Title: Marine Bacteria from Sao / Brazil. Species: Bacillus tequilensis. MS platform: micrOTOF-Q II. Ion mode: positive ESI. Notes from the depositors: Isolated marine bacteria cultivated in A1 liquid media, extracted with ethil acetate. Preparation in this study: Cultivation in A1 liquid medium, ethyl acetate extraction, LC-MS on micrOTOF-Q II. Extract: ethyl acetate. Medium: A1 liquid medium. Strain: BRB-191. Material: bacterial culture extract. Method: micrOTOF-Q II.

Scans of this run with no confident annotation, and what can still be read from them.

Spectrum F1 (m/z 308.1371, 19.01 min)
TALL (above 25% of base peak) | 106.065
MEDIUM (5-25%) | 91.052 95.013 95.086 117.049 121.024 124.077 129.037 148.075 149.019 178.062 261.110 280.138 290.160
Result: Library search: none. No formula scored well. Small ions: 124.077 C7H10NO+, 95.086 C7H11+.

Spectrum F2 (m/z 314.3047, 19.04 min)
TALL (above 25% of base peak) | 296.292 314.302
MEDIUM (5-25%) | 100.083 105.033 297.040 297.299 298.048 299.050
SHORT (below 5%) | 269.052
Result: Ion C19H40NO2+, likely [M+H]+ of C19H39NO2; structure open.
Peak formulas, by exact mass: 296.292 C19H38NO+ loss of H2O; 314.302 precursor

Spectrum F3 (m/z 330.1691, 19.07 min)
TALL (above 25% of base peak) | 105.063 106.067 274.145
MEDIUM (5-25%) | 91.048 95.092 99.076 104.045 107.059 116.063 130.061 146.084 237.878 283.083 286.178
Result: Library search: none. No formula scored well. Losses from the precursor: CO2 to 286.178.

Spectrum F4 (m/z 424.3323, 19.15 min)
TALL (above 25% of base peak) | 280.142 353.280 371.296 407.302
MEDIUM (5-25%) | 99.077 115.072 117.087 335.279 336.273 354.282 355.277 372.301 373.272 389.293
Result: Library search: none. No formula scored well. Losses from the precursor: NH3 to 407.302, H2O + NH3 to 389.293.

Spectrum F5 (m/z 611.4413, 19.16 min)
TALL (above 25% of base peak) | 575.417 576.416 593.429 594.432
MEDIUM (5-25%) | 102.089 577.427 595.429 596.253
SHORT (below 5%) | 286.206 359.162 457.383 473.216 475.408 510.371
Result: Tentative composition C37H59N2O5+.
Peak formulas, by exact mass: 102.089 C5H12NO+; 575.417 C37H55N2O3+ loss of 2 H2O; 593.429 C37H57N2O4+ loss of H2O

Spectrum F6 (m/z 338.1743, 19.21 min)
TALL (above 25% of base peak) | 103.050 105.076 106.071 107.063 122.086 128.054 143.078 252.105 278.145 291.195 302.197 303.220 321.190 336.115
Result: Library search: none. No formula scored well. Losses from the precursor: HCl to 302.197.

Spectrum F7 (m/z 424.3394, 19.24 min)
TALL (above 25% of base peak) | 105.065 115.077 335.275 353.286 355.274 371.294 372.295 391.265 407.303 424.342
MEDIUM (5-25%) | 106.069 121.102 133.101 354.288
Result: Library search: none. No formula scored well. Small ions: 133.101 C10H13+, 121.102 C9H13+.

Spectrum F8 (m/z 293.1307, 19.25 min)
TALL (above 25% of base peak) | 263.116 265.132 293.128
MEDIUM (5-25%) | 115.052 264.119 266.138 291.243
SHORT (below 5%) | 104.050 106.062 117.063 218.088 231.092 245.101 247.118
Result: Tentative composition C18H17N2O2+.
Peak formulas, by exact mass: 263.116 C17H15N2O+ loss of CH2O; 265.132 C17H17N2O+ loss of CO; 293.128 precursor

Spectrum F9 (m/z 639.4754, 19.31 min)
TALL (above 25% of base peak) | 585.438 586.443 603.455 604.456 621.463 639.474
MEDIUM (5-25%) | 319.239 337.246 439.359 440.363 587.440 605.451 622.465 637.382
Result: Tentative composition C39H63N2O5+.
Peak formulas, by exact mass: 337.246 C19H33N2O3+; 439.359 C30H47O2+; 585.438 C39H57N2O2+ loss of 3 H2O; 603.455 C39H59N2O3+ loss of 2 H2O; 621.463 C39H61N2O4+ loss of H2O; 639.474 precursor

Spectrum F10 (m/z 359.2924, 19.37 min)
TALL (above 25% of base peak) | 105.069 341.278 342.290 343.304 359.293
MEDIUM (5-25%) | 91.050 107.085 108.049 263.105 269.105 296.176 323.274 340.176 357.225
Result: Tentative composition C24H39O2+. This ion alone may not settle the call.

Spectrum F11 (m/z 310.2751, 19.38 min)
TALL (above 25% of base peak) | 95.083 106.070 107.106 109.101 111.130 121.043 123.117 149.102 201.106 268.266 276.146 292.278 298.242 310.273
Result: Tentative composition C19H36NO2+. Much of the strong signal is not assigned to this ion.

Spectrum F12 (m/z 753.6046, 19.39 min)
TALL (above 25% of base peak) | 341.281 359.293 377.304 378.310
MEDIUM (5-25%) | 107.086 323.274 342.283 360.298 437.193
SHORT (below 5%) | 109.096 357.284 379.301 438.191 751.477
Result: Tentative composition C48H81O6+.
Peak formulas, by exact mass: 107.086 C8H11+; 323.274 C24H35+; 341.281 C24H37O+; 359.293 C24H39O2+; 377.304 C24H41O3+

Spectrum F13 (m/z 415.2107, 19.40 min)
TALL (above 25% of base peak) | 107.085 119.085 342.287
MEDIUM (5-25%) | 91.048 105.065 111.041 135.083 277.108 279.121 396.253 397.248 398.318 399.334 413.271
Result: Tentative composition C24H31O6+.
Peak formulas, by exact mass: 107.085 C8H11+; 119.085 C9H11+; 277.108 C15H17O5+; 279.121 C15H19O5+

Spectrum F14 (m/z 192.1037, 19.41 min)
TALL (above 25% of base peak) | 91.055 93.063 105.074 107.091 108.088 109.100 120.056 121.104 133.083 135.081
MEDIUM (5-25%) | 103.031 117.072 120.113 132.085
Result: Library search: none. No formula scored well. Losses from the precursor: C2H5NO2 to 117.072. Small ions: 120.113 C4H14N3O+.

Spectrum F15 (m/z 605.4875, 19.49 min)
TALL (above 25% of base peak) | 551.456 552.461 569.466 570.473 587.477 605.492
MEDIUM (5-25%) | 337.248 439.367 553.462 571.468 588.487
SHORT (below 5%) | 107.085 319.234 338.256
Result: Ion C36H65N2O5+, likely [M+H]+ of C36H64N2O5; structure open.
Peak formulas, by exact mass: 319.234 C19H31N2O2+; 337.248 C19H33N2O3+; 551.456 C36H59N2O2+ loss of 3 H2O; 569.466 C36H61N2O3+ loss of 2 H2O; 587.477 C36H63N2O4+ loss of H2O; 605.492 precursor

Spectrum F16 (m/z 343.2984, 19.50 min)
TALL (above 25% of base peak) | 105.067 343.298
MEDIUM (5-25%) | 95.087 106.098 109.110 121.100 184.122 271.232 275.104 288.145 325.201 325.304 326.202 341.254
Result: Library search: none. No formula scored well. Small ions: 106.098 C3H12N3O+.

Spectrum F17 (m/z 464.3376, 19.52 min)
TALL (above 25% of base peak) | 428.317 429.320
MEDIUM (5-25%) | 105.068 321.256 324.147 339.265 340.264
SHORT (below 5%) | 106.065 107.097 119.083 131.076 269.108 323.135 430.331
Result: Likely CC(CCC(=O)NCCC(=O)O)C1CCC2C3CCC4CC(O)CCC4(C)C3CC(O)C12C or a close isomer (C27H45NO5, [M+H]+). Class: Steroids and steroid derivatives.
Peak formulas, by exact mass: 105.068 C8H9+; 321.256 C24H33+; 339.265 C24H35O+; 428.317 C27H42NO3+ loss of 2 H2O

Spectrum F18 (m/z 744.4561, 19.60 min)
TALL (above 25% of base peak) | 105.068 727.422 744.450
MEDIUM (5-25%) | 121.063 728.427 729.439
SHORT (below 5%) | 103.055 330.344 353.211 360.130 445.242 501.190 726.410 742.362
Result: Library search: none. No formula scored well. Losses from the precursor: NH3 to 727.422.

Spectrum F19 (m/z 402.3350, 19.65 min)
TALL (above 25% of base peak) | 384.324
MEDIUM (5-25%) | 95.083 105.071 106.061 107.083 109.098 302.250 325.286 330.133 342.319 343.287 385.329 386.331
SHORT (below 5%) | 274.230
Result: Ion C26H44NO2+, likely [M+H]+ of C26H43NO2; structure open.
Peak formulas, by exact mass: 95.083 C7H11+; 105.071 C8H9+; 107.083 C8H11+; 325.286 C24H37+ loss of C2H7NO2; 384.324 C26H42NO+ loss of H2O

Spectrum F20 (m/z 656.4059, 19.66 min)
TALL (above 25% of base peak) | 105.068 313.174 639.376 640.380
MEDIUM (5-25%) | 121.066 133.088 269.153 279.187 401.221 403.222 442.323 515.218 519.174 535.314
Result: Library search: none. Tentative formulas, best first: C40H54N3O5+ (score 0.26, explains 80%). Losses from the precursor: NH3 to 639.376.

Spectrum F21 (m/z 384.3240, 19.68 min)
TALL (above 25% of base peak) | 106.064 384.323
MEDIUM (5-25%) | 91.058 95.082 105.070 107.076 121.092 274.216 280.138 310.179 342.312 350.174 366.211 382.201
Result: Tentative composition C26H42NO+. This ion alone may not settle the call.

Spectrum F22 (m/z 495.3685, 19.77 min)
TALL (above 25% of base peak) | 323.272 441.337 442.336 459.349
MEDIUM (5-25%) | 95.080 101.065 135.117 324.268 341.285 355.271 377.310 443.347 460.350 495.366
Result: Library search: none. No formula scored well. Losses from the precursor: 3 H2O to 441.337. Small ions: 135.117 C10H15+.

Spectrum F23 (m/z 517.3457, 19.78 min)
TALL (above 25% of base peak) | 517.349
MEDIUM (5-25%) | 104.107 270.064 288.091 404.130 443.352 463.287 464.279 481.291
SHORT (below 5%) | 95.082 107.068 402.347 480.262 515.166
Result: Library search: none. No formula scored well. Small ions: 104.107 C5H14NO+. Often a marker: 104.107 (choline); isomers are possible.

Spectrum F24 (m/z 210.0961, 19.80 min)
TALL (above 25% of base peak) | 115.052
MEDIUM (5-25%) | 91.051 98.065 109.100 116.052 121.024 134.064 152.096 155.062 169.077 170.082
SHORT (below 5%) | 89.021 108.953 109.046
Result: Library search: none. Tentative formulas, best first: C11H16NOS+ (score 0.24, explains 42%).

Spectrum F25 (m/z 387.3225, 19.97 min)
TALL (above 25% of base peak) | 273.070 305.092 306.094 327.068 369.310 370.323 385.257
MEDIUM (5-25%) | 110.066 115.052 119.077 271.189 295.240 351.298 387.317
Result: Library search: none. No formula scored well. Losses from the precursor: H2O to 369.310, 2 H2O to 351.298.

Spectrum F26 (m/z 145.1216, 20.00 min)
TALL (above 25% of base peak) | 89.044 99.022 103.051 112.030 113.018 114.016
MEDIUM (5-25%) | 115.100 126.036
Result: Tentative composition C8H17O2+. Much of the strong signal is not assigned to this ion.

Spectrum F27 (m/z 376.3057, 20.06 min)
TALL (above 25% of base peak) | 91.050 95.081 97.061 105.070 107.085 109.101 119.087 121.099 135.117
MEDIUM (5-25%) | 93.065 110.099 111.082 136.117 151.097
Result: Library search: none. No formula scored well. Small ions: 135.117 C10H15+, 109.101 C8H13+, 105.070 C8H9+.

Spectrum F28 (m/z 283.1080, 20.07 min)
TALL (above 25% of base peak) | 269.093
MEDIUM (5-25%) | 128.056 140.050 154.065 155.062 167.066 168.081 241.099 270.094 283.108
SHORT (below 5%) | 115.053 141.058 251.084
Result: Tentative composition C16H15N2O3+.
Peak formulas, by exact mass: 140.050 C10H6N+; 154.065 C11H8N+; 168.081 C12H10N+; 241.099 C14H13N2O2+ loss of C2H2O; 269.093 C15H13N2O3+ loss of CH2; 283.108 precursor

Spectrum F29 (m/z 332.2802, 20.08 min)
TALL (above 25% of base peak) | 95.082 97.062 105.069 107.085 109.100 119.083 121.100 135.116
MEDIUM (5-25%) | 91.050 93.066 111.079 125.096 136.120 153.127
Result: Ion C18H38NO4+, likely [M+NH4]+ of C18H34O4; structure open.
Peak formulas, by exact mass: 105.069 C8H9+; 107.085 C8H11+; 109.100 C8H13+; 111.079 C7H11O+; 121.100 C9H13+; 125.096 C8H13O+; 135.116 C10H15+; 153.127 C10H17O+
